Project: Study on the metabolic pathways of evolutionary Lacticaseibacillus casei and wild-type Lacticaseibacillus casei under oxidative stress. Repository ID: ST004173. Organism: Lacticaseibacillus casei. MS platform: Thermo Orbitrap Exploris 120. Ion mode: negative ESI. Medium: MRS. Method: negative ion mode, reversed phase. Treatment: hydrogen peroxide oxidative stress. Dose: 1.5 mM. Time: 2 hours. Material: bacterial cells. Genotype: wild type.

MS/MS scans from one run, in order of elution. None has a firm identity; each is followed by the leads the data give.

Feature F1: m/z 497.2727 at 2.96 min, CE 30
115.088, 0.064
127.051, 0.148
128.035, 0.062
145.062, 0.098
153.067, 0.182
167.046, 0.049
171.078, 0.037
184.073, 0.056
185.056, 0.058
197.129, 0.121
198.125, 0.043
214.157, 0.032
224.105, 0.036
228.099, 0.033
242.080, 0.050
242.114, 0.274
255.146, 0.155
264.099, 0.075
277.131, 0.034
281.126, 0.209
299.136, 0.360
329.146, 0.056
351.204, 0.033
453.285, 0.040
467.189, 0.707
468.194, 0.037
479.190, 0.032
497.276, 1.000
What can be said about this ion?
Likely formula C22H38N6O7 ([M-H]-, ion C22H37N6O7-). Confidence 0.95. The spectrum may be mixed.
Annotated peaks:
  115.088: C5H11N2O-
  127.051: C5H7N2O2-
  128.035: C5H6NO3-
  145.062: C5H9N2O3-
  153.067: C7H9N2O2-
  167.046: C7H7N2O3-
  171.078: C7H11N2O3-
  184.073: C7H10N3O3-
  185.056: C7H9N2O4-
  197.129: C10H17N2O2-
  198.125: C9H16N3O2-
  214.157: C10H20N3O2-
  228.099: C9H14N3O4-
  242.114: C10H16N3O4-
  264.099: C12H14N3O4-
  277.131: C13H17N4O3-
  281.126: C12H17N4O4-
  299.136: C12H19N4O5-
  329.146: C13H21N4O6-
  351.204: C17H27N4O4-
  497.276: C22H37N6O7- (precursor)

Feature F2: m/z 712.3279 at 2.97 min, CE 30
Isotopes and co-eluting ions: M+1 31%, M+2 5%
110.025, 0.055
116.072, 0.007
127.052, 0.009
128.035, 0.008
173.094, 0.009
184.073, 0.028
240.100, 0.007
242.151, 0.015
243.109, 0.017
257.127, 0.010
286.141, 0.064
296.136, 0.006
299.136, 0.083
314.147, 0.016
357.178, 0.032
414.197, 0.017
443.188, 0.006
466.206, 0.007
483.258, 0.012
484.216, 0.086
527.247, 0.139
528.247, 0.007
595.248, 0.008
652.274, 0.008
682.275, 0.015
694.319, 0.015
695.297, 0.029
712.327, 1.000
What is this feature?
Likely formula C29H47N9O12 ([M-H]-, ion C29H46N9O12-). Confidence 0.76.
Annotated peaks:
  110.025: C5H4NO2-
  116.072: C5H10NO2-
  127.052: C5H7N2O2-
  128.035: C5H6NO3-
  173.094: C7H13N2O3-
  184.073: C7H10N3O3-
  240.100: C11H10N7-
  242.151: C11H20N3O3-
  257.127: C11H13N8-
  286.141: C12H20N3O5-
  314.147: C12H20N5O5-
  357.178: C15H25N4O6-
  466.206: C19H28N7O7-
  483.258: C21H35N6O7-
  527.247: C22H35N6O9-
  528.247: C26H34N5O7-
  595.248: C24H35N8O10-
  694.319: C29H44N9O11- (loss of H2O)
  712.327: C29H46N9O12- (precursor)

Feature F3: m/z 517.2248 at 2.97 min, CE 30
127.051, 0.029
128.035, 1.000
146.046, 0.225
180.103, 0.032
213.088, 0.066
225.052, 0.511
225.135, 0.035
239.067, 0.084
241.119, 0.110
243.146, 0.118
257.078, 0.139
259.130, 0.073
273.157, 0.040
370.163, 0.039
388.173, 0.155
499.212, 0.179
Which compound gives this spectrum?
Likely formula C20H34N6O10 ([M-H]-, ion C20H33N6O10-). This scan alone may not settle the call. Confidence 0.78.
Annotated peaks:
  128.035: C5H6NO3-
  146.046: C5H8NO4-
  213.088: C9H13N2O4-
  225.052: C9H9N2O5-
  239.067: C10H11N2O5-
  241.119: C11H17N2O4-
  243.146: C10H19N4O3-
  257.078: C10H13N2O6-
  259.130: C11H19N2O5-
  388.173: C16H26N3O8-

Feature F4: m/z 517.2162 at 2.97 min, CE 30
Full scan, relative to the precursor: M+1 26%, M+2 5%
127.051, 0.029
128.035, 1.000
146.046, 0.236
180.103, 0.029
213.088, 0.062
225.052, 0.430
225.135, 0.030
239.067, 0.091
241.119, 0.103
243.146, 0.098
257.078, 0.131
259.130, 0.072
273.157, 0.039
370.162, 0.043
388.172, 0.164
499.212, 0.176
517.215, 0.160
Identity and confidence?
Ion formula probably C21H33N4O11-. Confidence 0.61.
Annotated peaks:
  128.035: C5H6NO3-
  146.046: C5H8NO4-
  213.088: C9H13N2O4-
  225.052: C9H9N2O5-
  239.067: C10H11N2O5-
  241.119: C11H17N2O4-
  243.146: C10H19N4O3-
  257.078: C10H13N2O6-
  259.130: C11H19N2O5-
  370.162: C16H24N3O7-
  388.172: C16H26N3O8-
  517.215: C21H33N4O11- (precursor)

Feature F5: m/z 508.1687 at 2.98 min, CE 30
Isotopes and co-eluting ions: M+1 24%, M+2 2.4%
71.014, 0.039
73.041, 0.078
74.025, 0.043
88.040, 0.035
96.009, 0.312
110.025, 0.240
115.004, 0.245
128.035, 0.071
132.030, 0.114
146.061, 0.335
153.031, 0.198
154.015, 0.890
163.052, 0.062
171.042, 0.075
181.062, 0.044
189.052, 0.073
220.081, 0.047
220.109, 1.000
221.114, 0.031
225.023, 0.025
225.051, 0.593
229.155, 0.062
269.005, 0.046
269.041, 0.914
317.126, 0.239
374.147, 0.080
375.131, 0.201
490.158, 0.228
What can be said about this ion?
[M-H]- of C21H27N5O10; probably NCC(=O)NC(Cc1ccccc1)C(=O)NC(CC(=O)O)C(=O)NCC(=O)NC(CC(=O)O)C(=O)O or a near isomer. Likely class: Polypeptides. Confidence 0.71.
Ranked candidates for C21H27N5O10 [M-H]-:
  NCC(=O)NC(Cc1ccccc1)C(=O)NC(CC(=O)O)C(=O)NCC(=O)NC(CC(=O)O)C(=O)O 71%
  none of these 29%
Annotated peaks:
  73.041: C2H5N2O-
  74.025: C2H4NO2-
  96.009: C4H2NO2-
  110.025: C5H4NO2-
  115.004: C4H3O4-
  128.035: C5H6NO3-
  132.030: C4H6NO4-
  146.061: C9H8NO-
  153.031: C6H5N2O3-
  154.015: C6H4NO4-
  163.052: C8H7N2O2-
  171.042: C6H7N2O4-
  181.062: C8H9N2O3-
  189.052: C6H9N2O5-
  220.109: C11H14N3O2-
  225.051: C9H9N2O5-
  229.155: C11H21N2O3-
  269.005: C9H5N2O8-
  269.041: C10H9N2O7-
  317.126: C15H17N4O4-
  375.131: C17H19N4O6-
  490.158: C21H24N5O9- (loss of H2O)

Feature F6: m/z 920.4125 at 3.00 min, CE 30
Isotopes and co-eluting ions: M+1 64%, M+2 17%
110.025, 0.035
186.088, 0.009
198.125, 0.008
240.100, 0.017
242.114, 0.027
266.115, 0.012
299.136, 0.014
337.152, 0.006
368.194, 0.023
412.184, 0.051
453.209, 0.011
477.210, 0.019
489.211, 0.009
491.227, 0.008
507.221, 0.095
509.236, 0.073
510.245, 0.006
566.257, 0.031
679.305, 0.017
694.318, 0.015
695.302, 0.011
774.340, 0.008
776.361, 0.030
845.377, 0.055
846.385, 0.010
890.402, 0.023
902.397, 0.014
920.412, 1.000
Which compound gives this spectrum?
Losses from the precursor: CH2O to 890.402. Small ions: 110.025 C5H4NO2-.

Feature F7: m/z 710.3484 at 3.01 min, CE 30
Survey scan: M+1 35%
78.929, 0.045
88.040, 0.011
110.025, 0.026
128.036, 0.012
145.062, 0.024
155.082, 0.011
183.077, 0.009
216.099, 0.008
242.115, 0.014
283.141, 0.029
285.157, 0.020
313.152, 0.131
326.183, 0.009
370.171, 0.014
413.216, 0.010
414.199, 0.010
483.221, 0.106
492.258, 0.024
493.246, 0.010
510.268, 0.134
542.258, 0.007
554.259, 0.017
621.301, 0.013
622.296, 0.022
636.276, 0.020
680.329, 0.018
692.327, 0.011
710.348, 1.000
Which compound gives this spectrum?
Small ions: 155.082 C7H11N2O2-, 145.062 C5H9N2O3-, 128.036 C5H6NO3-, 110.025 C5H4NO2-, 88.040 C3H6NO2-. Formula candidates: C30H48N9O11- 0.18.

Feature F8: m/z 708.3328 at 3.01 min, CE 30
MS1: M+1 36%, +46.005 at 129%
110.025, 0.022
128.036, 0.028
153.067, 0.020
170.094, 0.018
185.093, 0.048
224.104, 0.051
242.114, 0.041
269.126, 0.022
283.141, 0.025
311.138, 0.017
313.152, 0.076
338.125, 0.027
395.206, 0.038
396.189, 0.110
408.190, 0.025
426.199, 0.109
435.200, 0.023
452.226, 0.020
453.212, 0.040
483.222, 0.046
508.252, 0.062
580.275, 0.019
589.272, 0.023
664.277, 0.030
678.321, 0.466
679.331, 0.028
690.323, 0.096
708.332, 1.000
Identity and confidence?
Losses from the precursor: H2O to 690.323, CH2O to 678.321. Small ions: 128.036 C5H6NO3-.

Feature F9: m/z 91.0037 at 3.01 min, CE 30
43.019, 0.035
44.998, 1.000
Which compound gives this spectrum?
Composition C2H3O4-; not identified further. This scan alone may not settle the call. Confidence 0.93.
Annotated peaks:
  44.998: CHO2- (loss of CH2O2)

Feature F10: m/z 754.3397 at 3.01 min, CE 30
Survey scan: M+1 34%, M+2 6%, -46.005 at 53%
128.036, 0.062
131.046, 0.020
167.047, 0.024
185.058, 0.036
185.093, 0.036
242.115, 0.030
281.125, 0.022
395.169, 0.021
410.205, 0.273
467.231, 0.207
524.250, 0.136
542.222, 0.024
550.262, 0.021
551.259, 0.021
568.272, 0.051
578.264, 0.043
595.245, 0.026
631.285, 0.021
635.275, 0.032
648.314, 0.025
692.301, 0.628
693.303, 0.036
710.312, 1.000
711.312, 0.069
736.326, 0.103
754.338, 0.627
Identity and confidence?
Ion formula probably C31H48N9O13-. Confidence 0.60.
Annotated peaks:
  128.036: C5H6NO3-
  692.301: C29H42N9O11- (loss of C2H6O2)
  710.312: C29H44N9O12- (loss of C2H4O)
  736.326: C31H46N9O12- (loss of H2O)
  754.338: C31H48N9O13- (precursor)

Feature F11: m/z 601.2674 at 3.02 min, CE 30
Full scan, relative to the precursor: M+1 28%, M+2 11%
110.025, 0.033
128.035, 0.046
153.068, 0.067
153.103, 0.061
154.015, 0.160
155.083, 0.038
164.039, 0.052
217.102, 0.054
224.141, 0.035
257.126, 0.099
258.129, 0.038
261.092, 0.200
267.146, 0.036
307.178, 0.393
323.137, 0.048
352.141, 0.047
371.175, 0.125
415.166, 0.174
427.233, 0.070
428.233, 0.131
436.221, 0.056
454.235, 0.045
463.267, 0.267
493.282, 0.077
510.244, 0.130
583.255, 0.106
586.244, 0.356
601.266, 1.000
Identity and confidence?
Small ions: 155.083 C7H11N2O2-, 154.015 C6H4NO4-, 153.103 C8H13N2O-, 128.035 C5H6NO3-, 110.025 C5H4NO2-. Formula candidates: C25H41N6O9S- 0.10.

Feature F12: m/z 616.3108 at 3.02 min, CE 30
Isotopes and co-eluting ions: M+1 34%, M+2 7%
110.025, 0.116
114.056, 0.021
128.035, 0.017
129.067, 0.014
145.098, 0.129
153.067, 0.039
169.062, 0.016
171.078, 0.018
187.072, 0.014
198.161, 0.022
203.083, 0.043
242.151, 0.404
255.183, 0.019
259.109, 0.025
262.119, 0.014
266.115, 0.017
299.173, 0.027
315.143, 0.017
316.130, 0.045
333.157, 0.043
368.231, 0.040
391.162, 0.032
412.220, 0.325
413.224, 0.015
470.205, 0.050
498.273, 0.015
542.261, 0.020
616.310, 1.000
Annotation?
[M-H]- of C29H43N7O8; a weak lead is NCCCCC(NC(=O)C1CCCN1C(=O)CNC(=O)C1CC(O)CN1C(=O)C(Cc1ccccc1)NC(=O)CN)C(=O)O or something close to it. Likely class: Carboxylic acids and derivatives. Confidence 0.57.
Ranked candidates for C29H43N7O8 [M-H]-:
  NCCCCC(NC(=O)C1CCCN1C(=O)CNC(=O)C1CC(O)CN1C(=O)C(Cc1ccccc1)NC(=O)CN)C(=O)O 57%
  none of these 43%
Annotated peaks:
  110.025: C5H4NO2-
  114.056: C5H8NO2-
  128.035: C5H6NO3-
  145.098: C6H13N2O2-
  153.067: C7H9N2O2-
  171.078: C7H11N2O3-
  198.161: C10H20N3O-
  203.083: C11H11N2O2-
  242.151: C11H20N3O3-
  255.183: C12H23N4O2-
  259.109: C14H15N2O3-
  299.173: C13H23N4O4-
  315.143: C11H19N6O5-
  316.130: C16H18N3O4-
  333.157: C16H21N4O4-
  368.231: C17H30N5O4-
  391.162: C18H23N4O6-
  412.220: C18H30N5O6-
  470.205: C23H28N5O6-
  542.261: C27H36N5O7- (loss of C2H6N2O)
  616.310: C29H42N7O8- (precursor)

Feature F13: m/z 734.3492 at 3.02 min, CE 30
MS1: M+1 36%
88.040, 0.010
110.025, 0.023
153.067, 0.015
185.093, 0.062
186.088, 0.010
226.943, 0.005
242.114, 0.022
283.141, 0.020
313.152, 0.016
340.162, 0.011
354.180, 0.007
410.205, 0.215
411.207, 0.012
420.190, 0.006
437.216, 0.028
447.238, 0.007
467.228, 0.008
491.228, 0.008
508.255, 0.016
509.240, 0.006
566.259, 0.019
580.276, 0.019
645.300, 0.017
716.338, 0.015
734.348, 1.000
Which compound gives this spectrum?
Ion formula probably C32H48N9O11-. Confidence 0.53.
Annotated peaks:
  88.040: C3H6NO2-
  110.025: C5H4NO2-
  153.067: C7H9N2O2-
  185.093: C8H13N2O3-
  186.088: C7H12N3O3-
  242.114: C10H16N3O4-
  283.141: C12H19N4O4-
  313.152: C13H21N4O5-
  410.205: C18H28N5O6-
  437.216: C19H29N6O6-
  508.255: C26H38NO9-
  645.300: C29H41N8O9- (loss of C3H7NO2)
  716.338: C32H46N9O10- (loss of H2O)
  734.348: C32H48N9O11- (precursor)

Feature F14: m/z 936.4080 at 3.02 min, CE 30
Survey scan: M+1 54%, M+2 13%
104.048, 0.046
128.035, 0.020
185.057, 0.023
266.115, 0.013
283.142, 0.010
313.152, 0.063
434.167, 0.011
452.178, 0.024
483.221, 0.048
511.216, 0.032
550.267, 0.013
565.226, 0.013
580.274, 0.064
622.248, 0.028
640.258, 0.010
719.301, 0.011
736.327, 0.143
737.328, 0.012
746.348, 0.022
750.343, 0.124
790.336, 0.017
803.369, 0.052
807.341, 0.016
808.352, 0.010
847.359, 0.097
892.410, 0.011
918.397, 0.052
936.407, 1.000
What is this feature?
Losses from the precursor: H2O to 918.397. Small ions: 128.035 C5H6NO3-.

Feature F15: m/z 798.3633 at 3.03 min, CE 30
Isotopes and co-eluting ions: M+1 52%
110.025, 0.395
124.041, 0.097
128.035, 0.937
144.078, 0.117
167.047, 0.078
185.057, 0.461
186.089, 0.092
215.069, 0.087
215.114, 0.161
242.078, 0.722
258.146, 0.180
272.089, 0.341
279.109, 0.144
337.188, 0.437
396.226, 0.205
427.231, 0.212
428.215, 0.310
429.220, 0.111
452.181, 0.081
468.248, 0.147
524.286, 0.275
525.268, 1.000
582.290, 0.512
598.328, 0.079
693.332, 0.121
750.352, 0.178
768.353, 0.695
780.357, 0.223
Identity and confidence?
Losses from the precursor: CH2O to 768.353. Small ions: 144.078 C5H10N3O2-, 128.035 C5H6NO3-, 110.025 C5H4NO2-.

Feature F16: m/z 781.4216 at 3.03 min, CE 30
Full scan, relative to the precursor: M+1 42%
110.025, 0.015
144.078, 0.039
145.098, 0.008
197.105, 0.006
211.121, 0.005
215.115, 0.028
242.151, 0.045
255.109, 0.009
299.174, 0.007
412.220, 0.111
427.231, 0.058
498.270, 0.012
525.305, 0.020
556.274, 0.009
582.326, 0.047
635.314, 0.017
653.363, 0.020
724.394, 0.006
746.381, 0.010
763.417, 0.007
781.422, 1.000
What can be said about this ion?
Likely formula C34H58N10O11 ([M-H]-, ion C34H57N10O11-). Confidence 0.73.
Annotated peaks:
  110.025: C5H4NO2-
  144.078: C5H10N3O2-
  145.098: C6H13N2O2-
  197.105: C8H13N4O2-
  211.121: C9H15N4O2-
  215.115: C8H15N4O3-
  242.151: C11H20N3O3-
  255.109: C9H19O8-
  299.174: C14H19N8-
  427.231: C18H31N6O6-
  498.270: C25H40NO9-
  556.274: C23H38N7O9-
  582.326: C26H44N7O8-
  653.363: C29H49N8O9-
  781.422: C34H57N10O11- (precursor)

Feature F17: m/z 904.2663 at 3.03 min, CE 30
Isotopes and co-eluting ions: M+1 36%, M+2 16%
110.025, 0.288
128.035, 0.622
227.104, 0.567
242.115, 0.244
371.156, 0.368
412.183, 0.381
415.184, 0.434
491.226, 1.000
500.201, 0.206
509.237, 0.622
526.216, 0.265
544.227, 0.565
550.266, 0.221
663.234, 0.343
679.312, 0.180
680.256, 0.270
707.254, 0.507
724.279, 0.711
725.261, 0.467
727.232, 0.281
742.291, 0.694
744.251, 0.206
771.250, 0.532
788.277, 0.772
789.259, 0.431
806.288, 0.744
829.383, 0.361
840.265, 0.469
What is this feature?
Losses from the precursor: H3PO4 to 806.288. Small ions: 128.035 C5H6NO3-, 110.025 C5H4NO2-.

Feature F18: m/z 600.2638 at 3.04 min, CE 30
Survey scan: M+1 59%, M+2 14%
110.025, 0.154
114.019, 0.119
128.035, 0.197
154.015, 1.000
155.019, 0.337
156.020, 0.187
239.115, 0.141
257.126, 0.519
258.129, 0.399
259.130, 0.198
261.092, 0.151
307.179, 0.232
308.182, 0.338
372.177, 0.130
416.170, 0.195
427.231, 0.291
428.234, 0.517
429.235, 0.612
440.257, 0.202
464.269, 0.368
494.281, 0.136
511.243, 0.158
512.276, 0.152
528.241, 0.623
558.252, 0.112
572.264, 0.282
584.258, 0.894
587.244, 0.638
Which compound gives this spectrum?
Ion formula probably C24H38N7O11-. This ion alone may not settle the call. Confidence 0.71.
Annotated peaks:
  110.025: C5H4NO2-
  114.019: C4H4NO3-
  128.035: C5H6NO3-
  154.015: C6H4NO4-
  239.115: C10H15N4O3-
  257.126: C10H17N4O4-
  258.129: C19H16N-
  261.092: C18H13O2-
  307.179: C17H25NO4-•
  308.182: C12H26N3O6-
  372.177: C16H26N3O7-
  427.231: C18H31N6O6-
  528.241: C21H34N7O9- (loss of C3H4O2)
  558.252: C22H36N7O10- (loss of C2H2O)

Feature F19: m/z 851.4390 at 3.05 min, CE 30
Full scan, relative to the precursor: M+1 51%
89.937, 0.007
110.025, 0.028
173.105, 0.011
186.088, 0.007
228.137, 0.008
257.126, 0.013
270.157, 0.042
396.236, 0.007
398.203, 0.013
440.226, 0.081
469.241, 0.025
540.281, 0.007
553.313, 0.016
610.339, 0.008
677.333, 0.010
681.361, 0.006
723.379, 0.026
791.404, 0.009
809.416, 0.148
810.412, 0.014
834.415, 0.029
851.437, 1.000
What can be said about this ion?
Ion formula probably C36H59N12O12-. Confidence 0.58.
Annotated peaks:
  110.025: C5H4NO2-
  173.105: C6H13N4O2-
  186.088: C7H12N3O3-
  257.126: C10H17N4O4-
  270.157: C11H20N5O3-
  398.203: C16H32NO10-
  540.281: C24H34N11O4-
  677.333: C24H45N12O11-
  723.379: C31H51N10O10-
  791.404: C35H55N10O11- (loss of CH4N2O)
  809.416: C35H57N10O12- (loss of CH2N2)
  810.412: C34H56N11O12- (loss of C2H3N)
  851.437: C36H59N12O12- (precursor)
